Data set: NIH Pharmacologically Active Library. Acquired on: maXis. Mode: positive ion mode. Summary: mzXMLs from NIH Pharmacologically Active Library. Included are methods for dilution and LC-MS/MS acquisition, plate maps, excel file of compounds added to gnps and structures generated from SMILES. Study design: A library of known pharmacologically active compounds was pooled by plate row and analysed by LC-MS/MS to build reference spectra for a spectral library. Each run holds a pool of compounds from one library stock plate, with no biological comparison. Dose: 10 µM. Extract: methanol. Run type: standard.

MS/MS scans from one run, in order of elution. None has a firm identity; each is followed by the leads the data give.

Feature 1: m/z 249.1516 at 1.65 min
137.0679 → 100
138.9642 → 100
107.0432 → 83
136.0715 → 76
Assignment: Ion formula probably C14H22N2P+. This scan alone may not settle the call. Some main peaks are unassigned, so the spectrum may be mixed.

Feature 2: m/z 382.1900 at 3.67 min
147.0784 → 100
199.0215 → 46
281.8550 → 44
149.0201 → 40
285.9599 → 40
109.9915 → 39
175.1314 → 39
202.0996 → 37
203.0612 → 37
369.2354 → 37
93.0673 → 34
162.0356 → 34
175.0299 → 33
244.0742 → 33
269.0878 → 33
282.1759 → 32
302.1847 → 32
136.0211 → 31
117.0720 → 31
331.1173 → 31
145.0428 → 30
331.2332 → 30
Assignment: Likely Benperidol, O=C(CCCN1CCC(n2c(=O)[nH]c3ccccc32)CC1)c1ccc(F)cc1 (C22H24FN3O2, [M+H]+). This scan alone may not settle the call. Confidence 0.74.
Chance of each structure for C22H24FN3O2 [M+H]+: Benperidol, O=C(CCCN1CCC(n2c(=O)[nH]c3ccccc32)CC1)c1ccc(F)cc1 74% | none of these 26%
Peak assignments: 93.0673: C2H9N2O2+ | 117.0720: C6H10FO+ | 145.0428: C10H6F+ | 162.0356: C9H5FNO+ | 202.0996: C8H13FN3O2+ | 244.0742: C14H11FNO2+

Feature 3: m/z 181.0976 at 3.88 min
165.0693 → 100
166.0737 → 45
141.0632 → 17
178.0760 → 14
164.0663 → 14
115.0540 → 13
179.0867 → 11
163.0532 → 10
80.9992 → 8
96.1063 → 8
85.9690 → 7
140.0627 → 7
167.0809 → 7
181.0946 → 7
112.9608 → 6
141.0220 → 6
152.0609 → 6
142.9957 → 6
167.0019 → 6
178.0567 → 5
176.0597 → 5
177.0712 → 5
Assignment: Ion formula probably C9H13N2O2+. The call may need more than this one scan. Some main peaks are unassigned, so the spectrum may be mixed.

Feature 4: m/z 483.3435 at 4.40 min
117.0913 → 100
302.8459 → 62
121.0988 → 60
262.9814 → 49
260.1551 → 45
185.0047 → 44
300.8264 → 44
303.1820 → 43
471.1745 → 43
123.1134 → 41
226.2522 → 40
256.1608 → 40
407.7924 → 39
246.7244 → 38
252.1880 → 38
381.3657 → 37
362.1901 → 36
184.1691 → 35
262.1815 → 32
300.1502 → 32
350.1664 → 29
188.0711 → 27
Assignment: Ion formula probably C26H47N2O6+. Another ion of the same compound would help confirm this. Some main peaks are unassigned, so the spectrum may be mixed.

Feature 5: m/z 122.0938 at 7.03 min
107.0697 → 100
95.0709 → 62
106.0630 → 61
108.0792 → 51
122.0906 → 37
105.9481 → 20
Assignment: Ion formula probably C6H13NNa+. Confidence 0.51.
Peak assignments: 106.0630: C5H9NNa+ (loss of CH4) | 108.0792: C5H11NNa+ (loss of CH2)
